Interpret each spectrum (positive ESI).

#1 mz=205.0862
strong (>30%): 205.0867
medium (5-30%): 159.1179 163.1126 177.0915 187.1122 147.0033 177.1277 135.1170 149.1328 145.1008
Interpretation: Tentative composition C12H13O3+. This scan alone may not settle the call. Eluted at 14.8 min.

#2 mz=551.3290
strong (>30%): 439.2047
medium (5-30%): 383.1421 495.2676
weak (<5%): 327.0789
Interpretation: Tentatively bis(2,4-ditert-butylphenyl) phenyl phosphate, CC(C)(C)c1ccc(OP(=O)(Oc2ccccc2)Oc2ccc(C(C)(C)C)cc2C(C)(C)C)c(C(C)(C)C)c1 (C34H47O4P, [M+H]+). Class: Organic phosphoric acids and derivatives. Eluted at 14.9 min.
Annotated peaks: 383.1421: C22H24O4P+; 439.2047: C26H32O4P+; 495.2676: C30H40O4P+ (loss of C4H8)
Candidates for C34H47O4P [M+H]+, with the chance of each: bis(2,4-ditert-butylphenyl) phenyl phosphate, CC(C)(C)c1ccc(OP(=O)(Oc2ccccc2)Oc2ccc(C(C)(C)C)cc2C(C)(C)C)c(C(C)(C)C)c1: 0.55; something else: 0.45

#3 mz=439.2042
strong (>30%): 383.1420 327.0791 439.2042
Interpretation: Ion C26H32O4P+, likely [M+H]+ of C26H31O4P; structure open. Eluted at 15.0 min.
Annotated peaks: 327.0791: C18H16O4P+; 383.1420: C22H24O4P+ (loss of C4H8); 439.2042: C26H32O4P+ precursor
Candidates for C26H31O4P [M+H]+, with the chance of each: bis(4-tert-butylphenyl) phenyl phosphate, CC(C)(C)c1ccc(OP(=O)(Oc2ccccc2)Oc2ccc(C(C)(C)C)cc2)cc1: 0.30; bis(2-tert-butylphenyl) phenyl phosphate, CC(C)(C)c1ccccc1OP(=O)(Oc1ccccc1)Oc1ccccc1C(C)(C)C: 0.12; (2,4-ditert-butylphenyl) diphenyl phosphate, CC(C)(C)c1ccc(OP(=O)(Oc2ccccc2)Oc2ccccc2)c(C(C)(C)C)c1: 0.03; something else: 0.55

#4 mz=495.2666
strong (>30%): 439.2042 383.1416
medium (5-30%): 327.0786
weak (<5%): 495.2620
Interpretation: Tentatively tris(4-tert-butylphenyl) phosphate, CC(C)(C)c1ccc(OP(=O)(Oc2ccc(C(C)(C)C)cc2)Oc2ccc(C(C)(C)C)cc2)cc1 (C30H39O4P, [M+H]+). Class: Organic phosphoric acids and derivatives. Eluted at 15.0 min.
Annotated peaks: 327.0786: C18H16O4P+; 383.1416: C22H24O4P+; 439.2042: C26H32O4P+ (loss of C4H8); 495.2620: C30H40O4P+ precursor
Candidates for C30H39O4P [M+H]+, with the chance of each: tris(4-tert-butylphenyl) phosphate, CC(C)(C)c1ccc(OP(=O)(Oc2ccc(C(C)(C)C)cc2)Oc2ccc(C(C)(C)C)cc2)cc1: 0.53; Tris(tert-butylphenyl) phosphate, CC(C)(C)c1ccccc1OP(=O)(Oc1ccccc1C(C)(C)C)Oc1ccccc1C(C)(C)C: 0.09; tris[4-(2-methylpropyl)phenyl] phosphate, CC(C)Cc1ccc(OP(=O)(Oc2ccc(CC(C)C)cc2)Oc2ccc(CC(C)C)cc2)cc1: 0.06; something else: 0.32

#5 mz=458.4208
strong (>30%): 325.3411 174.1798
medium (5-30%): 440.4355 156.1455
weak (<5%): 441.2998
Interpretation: Tentative composition C27H56NO4+. This scan alone may not settle the call. Eluted at 15.0 min.

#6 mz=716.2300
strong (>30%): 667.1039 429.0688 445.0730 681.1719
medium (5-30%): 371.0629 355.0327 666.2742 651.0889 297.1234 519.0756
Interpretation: Reads as siloxane background ion. This scan alone may not settle the call. Eluted at 15.1 min.

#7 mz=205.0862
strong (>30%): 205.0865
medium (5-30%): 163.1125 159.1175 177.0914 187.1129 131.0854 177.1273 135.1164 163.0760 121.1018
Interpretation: Tentative composition C12H13O3+. This scan alone may not settle the call. Eluted at 15.2 min.

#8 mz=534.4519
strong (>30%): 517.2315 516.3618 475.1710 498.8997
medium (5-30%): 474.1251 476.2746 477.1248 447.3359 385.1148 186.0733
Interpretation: Tentative composition C33H60NO4+. This scan alone may not settle the call. Some main peaks are unassigned, so the spectrum may be mixed. Eluted at 15.3 min.

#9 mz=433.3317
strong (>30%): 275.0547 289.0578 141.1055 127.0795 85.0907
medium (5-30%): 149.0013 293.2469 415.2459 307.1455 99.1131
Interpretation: Tentative composition C27H45O4+. Some main peaks are unassigned, so the spectrum may be mixed. Eluted at 15.6 min.

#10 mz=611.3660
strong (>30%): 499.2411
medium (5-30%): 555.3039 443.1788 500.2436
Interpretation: Tentative composition C40H52O3P+. Class: Benzene and substituted derivatives. Eluted at 15.6 min.
Annotated peaks: 443.1788: C28H28O3P+; 499.2411: C32H36O3P+; 555.3039: C36H44O3P+ (loss of C4H8)
Candidates for C40H51O3P [M+H]+, with the chance of each: CC(C)(C)c1ccc(OP(Oc2ccc(-c3ccccc3)cc2)Oc2ccc(C(C)(C)C)cc2C(C)(C)C)c(C(C)(C)C)c1 (in silico): 0.10; something else: 0.90

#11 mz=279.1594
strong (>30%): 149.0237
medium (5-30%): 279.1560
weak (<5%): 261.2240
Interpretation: Ion C16H23O4+, likely [M+H]+ of C16H22O4; structure open. Class: Benzene and substituted derivatives. Eluted at 15.6 min.
Annotated peaks: 149.0237: C8H5O3+
Candidates for C16H22O4 [M+H]+, with the chance of each: Dibutyl phthalate, CCCCOC(=O)c1ccccc1C(=O)OCCCC: 0.18; Diisobutyl phthalate, CC(C)COC(=O)c1ccccc1C(=O)OCC(C)C: 0.09; Octyl hydrogen phthalate, CCCCCCCCOC(=O)c1ccccc1C(=O)O: 0.08; 2-Methyl butyl propyl phthalate, CCCOC(=O)c1ccccc1C(=O)OCC(C)CC: 0.03; something else: 0.62

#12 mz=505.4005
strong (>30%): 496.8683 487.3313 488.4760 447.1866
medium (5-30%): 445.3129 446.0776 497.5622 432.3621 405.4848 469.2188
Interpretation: Tentative composition C30H53N2O4+. This scan alone may not settle the call. Some main peaks are unassigned, so the spectrum may be mixed. Eluted at 15.8 min.

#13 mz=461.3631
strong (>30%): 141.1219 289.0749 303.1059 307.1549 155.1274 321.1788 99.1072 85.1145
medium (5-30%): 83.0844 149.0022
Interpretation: Ion formula C29H49O4+; adduct and structure open. This scan alone may not settle the call. Some main peaks are unassigned, so the spectrum may be mixed. Eluted at 15.8 min.

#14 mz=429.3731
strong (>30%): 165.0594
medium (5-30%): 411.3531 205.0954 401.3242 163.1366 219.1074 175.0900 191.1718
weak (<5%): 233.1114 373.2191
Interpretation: Ion formula C29H49O2+; adduct and structure open. This scan alone may not settle the call. Some main peaks are unassigned, so the spectrum may be mixed. Eluted at 15.9 min.

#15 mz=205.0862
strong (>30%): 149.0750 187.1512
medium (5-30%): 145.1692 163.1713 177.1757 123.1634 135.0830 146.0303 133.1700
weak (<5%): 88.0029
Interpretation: Tentative composition C12H13O3+. This scan alone may not settle the call. Some main peaks are unassigned, so the spectrum may be mixed. Eluted at 15.9 min.

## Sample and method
Mass spectrometer: LTQ Velos ETD
Method: lipidomics LC-MS/MS positive mode
Run type: pooled QC
Dataset: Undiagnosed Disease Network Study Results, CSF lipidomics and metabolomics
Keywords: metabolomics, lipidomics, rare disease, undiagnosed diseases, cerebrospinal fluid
